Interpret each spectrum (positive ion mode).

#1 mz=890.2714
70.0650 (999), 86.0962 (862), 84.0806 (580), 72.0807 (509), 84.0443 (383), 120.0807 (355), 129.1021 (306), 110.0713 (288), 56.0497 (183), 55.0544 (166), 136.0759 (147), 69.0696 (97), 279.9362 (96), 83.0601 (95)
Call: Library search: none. Formula: undetermined. Fragments with one fitting formula: 136.0759 C8H10NO+, 129.1021 C6H13N2O+, 120.0807 C8H10N+, 110.0713 C5H8N3+, 86.0962 C5H12N+, 84.0806 C5H10N+, 84.0443 C4H6NO+, 83.0601 C4H7N2+, 72.0807 C4H10N+, 70.0650 C4H8N+, 69.0696 C5H9+, 56.0497 C3H6N+, 55.0544 C4H7+. RT 5.0 min.

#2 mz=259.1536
97.1011 (999, C7H13+), 125.0961 (857, C8H13O+), 55.0544 (649, C4H7+), 259.1528 (631, C13H23O5+ (precursor)), 203.1275 (459, C10H19O4+ (loss of C3H4O)), 189.1116 (386, C9H17O4+ (loss of C4H6O)), 83.0855 (383, C6H11+), 107.0854 (294, C8H11+), 57.0337 (281, C3H5O+), 79.0540 (228, C6H7+), 67.0542 (160, C5H7+), 93.0696 (155, C7H9+), 135.0800 (131, C9H11O+), 69.0698 (122, C5H9+)
Call: C13H23O5+; most likely C13H22O5 as [M+H]+. No structure assigned. Likely class: Fatty Acyls. (p = 0.87). RT 5.1 min.
Chance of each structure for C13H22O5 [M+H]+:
0.05 COC(=O)CCCCCCCC(=O)OCC1CO1 (in silico)
0.04 9-[(3-methyloxiran-2-yl)methoxy]-9-oxononanoic acid, CC1OC1COC(=O)CCCCCCCC(=O)O
0.03 10-(oxiran-2-ylmethoxy)-10-oxodecanoic acid, O=C(O)CCCCCCCCC(=O)OCC1CO1
0.88 something else

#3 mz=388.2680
101.0596 (999, C5H9O2+), 317.2110 (631, C20H29O3+ (loss of H9NO3)), 55.0544 (613, C4H7+), 353.2314 (600, C20H33O5+ (loss of H2O + NH3)), 111.0440 (587, C6H7O2+), 83.0490 (495, C5H7O+), 129.0544 (425, C6H9O3+), 335.2209 (422, C20H31O4+ (loss of 2 H2O + NH3)), 181.0858 (273, C10H13O3+), 119.0854 (229, C9H11+), 189.1630 (195, C14H21+), 147.0652 (189, C6H11O4+), 71.0856 (188, C5H11+), 105.0696 (173, C8H9+)
Call: [M+NH4]+ of C20H34O6; best candidate, uncertain: 6-keto-PGF1a, CCCCCC(O)C=CC1C(O)CC(O)C1CC(=O)CCCCC(=O)O. Likely class: Fatty Acyls. (p = 0.61). RT 5.1 min.
Chance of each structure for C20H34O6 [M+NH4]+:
0.61 6-keto-PGF1a, CCCCCC(O)C=CC1C(O)CC(O)C1CC(=O)CCCCC(=O)O
0.05 CCCCCC(O)C=CC1C(O)CC2OC(C(O)CCCC(=O)O)CC21
0.04 CCCCCC=CCC(O)C=CC(O)C1CC(O)C(CCCC(=O)O)O1
0.30 something else

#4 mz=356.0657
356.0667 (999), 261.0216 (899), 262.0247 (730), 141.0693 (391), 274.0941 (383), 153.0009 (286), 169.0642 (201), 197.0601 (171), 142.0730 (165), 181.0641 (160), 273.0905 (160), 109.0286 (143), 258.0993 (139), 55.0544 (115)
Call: Probably not a sample metabolite as such: calcium adduct ion, CaC10H21N2O7Cl+. (p = 0.51). RT 5.1 min.

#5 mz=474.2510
132.0113 (999, C4H6NO2S+), 148.0424 (551, C5H10NO2S+), 86.0057 (303, C3H4NS+), 438.2299 (263, C23H36NO5S+ (loss of 2 H2O)), 456.2390 (216, C23H38NO6S+ (loss of H2O)), 71.0854 (169, C5H11+), 85.0104 (147, C4H5S+), 102.0369 (147, C4H8NS+), 131.0160 (130, C5H7O2S+), 291.1956 (129, C18H27O3+), 99.0801 (124, C6H11O+), 81.0698 (115, C6H9+), 88.0214 (113, C3H6NS+), 58.9951 (107, C2H3S+)
Call: C23H40NO7S+; most likely C23H39NO7S as [M+H]+. No structure assigned. Likely class: Carboxylic acids and derivatives. (p = 0.86). RT 5.1 min.

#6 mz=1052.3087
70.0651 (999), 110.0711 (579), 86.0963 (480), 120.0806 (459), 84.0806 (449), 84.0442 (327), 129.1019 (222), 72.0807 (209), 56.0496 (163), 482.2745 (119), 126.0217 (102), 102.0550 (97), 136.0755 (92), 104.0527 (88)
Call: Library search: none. Formula: undetermined. Fragments with one fitting formula: 136.0755 C8H10NO+, 129.1019 C6H13N2O+, 120.0806 C8H10N+, 110.0711 C5H8N3+, 102.0550 C4H8NO2+, 86.0963 C5H12N+, 84.0806 C5H10N+, 84.0442 C4H6NO+, 72.0807 C4H10N+, 70.0651 C4H8N+, 56.0496 C3H6N+. RT 5.1 min.

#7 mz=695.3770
462.2659 (999), 126.0217 (482, C2H8NO3S+), 480.2751 (429), 337.2521 (266), 498.2870 (194, C26H44NO6S+), 209.1321 (154), 227.1433 (136, C16H19O+), 208.0635 (120, C7H14NO4S+), 319.2412 (116), 213.1634 (96, C16H21+), 171.1158 (92, C13H15+), 95.0854 (88, C7H11+), 199.1481 (80, C15H19+), 107.0853 (70, C8H11+)
Call: The ion is C32H59N2O12S+. Likely class: Steroids and steroid derivatives. (p = 0.92). RT 5.1 min.

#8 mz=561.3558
126.0218 (999, C2H8NO3S+), 480.2771 (984, C26H42NO5S+ (loss of C2H11NO2)), 462.2653 (513, C26H40NO4S+ (loss of C2H13NO3)), 561.3562 (382, C28H53N2O7S+ (precursor)), 337.2518 (243, C16H37N2O3S+), 159.1163 (182, C12H15+), 91.0627 (109), 161.1323 (104, C12H17+), 355.2637 (100), 108.0109 (95, C2H6NO2S+), 319.2418 (94, C16H35N2O2S+), 172.0372 (85), 147.1167 (83, C11H15+), 338.3086 (79)
Call: Ion formula probably C28H53N2O7S+. (p = 0.60). RT 5.1 min.

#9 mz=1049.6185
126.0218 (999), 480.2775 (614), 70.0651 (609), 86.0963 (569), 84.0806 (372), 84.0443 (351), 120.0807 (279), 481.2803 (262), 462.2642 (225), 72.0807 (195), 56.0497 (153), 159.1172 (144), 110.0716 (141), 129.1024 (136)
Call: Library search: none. Formula: undetermined. Fragments with one fitting formula: 159.1172 C12H15+, 129.1024 C6H13N2O+, 120.0807 C8H10N+, 86.0963 C5H12N+, 84.0806 C5H10N+, 84.0443 C4H6NO+, 72.0807 C4H10N+, 70.0651 C4H8N+, 56.0497 C3H6N+. RT 5.2 min.

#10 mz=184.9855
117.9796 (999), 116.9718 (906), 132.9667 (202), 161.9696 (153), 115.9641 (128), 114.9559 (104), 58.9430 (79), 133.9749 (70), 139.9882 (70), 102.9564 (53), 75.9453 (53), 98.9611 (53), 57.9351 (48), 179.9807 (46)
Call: Reads as inorganic or metal-containing ion. (p = 0.80). RT 5.2 min.

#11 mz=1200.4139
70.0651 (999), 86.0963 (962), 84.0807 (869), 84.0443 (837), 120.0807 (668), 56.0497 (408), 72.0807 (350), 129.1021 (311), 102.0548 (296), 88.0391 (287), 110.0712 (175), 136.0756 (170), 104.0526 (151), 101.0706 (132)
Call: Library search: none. Formula: undetermined. Fragments with one fitting formula: 136.0756 C8H10NO+, 129.1021 C6H13N2O+, 120.0807 C8H10N+, 110.0712 C5H8N3+, 102.0548 C4H8NO2+, 101.0706 C4H9N2O+, 88.0391 C3H6NO2+, 86.0963 C5H12N+, 84.0807 C5H10N+, 84.0443 C4H6NO+, 72.0807 C4H10N+, 70.0651 C4H8N+, 56.0497 C3H6N+. RT 5.2 min.

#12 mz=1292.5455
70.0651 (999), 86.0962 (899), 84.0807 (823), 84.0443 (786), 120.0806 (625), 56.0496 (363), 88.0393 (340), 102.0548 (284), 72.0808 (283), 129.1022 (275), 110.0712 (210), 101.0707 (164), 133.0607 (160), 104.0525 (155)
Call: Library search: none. Formula: undetermined. Fragments with one fitting formula: 129.1022 C6H13N2O+, 120.0806 C8H10N+, 110.0712 C5H8N3+, 102.0548 C4H8NO2+, 101.0707 C4H9N2O+, 88.0393 C3H6NO2+, 86.0962 C5H12N+, 84.0807 C5H10N+, 84.0443 C4H6NO+, 72.0808 C4H10N+, 70.0651 C4H8N+, 56.0496 C3H6N+. RT 5.2 min.

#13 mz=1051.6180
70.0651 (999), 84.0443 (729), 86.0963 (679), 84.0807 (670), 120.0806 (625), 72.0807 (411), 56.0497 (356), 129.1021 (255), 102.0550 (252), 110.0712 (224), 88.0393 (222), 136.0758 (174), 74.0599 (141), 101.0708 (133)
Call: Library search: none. Formula: undetermined. Fragments with one fitting formula: 136.0758 C8H10NO+, 129.1021 C6H13N2O+, 120.0806 C8H10N+, 110.0712 C5H8N3+, 102.0550 C4H8NO2+, 101.0708 C4H9N2O+, 88.0393 C3H6NO2+, 86.0963 C5H12N+, 84.0807 C5H10N+, 84.0443 C4H6NO+, 74.0599 C3H8NO+, 72.0807 C4H10N+, 70.0651 C4H8N+, 56.0497 C3H6N+. RT 5.2 min.

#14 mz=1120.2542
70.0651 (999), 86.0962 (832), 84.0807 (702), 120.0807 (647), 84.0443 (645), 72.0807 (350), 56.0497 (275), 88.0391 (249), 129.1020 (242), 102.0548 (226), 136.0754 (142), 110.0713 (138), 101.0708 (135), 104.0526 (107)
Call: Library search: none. Formula: undetermined. Fragments with one fitting formula: 136.0754 C8H10NO+, 129.1020 C6H13N2O+, 120.0807 C8H10N+, 110.0713 C5H8N3+, 102.0548 C4H8NO2+, 101.0708 C4H9N2O+, 88.0391 C3H6NO2+, 86.0962 C5H12N+, 84.0807 C5H10N+, 84.0443 C4H6NO+, 72.0807 C4H10N+, 70.0651 C4H8N+, 56.0497 C3H6N+. RT 5.2 min.

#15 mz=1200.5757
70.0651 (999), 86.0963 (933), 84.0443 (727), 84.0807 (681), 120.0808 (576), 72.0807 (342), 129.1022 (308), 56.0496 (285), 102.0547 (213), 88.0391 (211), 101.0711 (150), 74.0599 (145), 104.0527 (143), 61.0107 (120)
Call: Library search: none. Formula: undetermined. Fragments with one fitting formula: 129.1022 C6H13N2O+, 120.0808 C8H10N+, 102.0547 C4H8NO2+, 101.0711 C4H9N2O+, 88.0391 C3H6NO2+, 86.0963 C5H12N+, 84.0807 C5H10N+, 84.0443 C4H6NO+, 74.0599 C3H8NO+, 72.0807 C4H10N+, 70.0651 C4H8N+, 56.0496 C3H6N+. RT 5.2 min.

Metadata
Organism: Mus musculus
Instrument: Q Exactive
Extract: 70% methanol
Genotype: wild type
Material: ileum
Title: BAAT knockout mouse metabolome
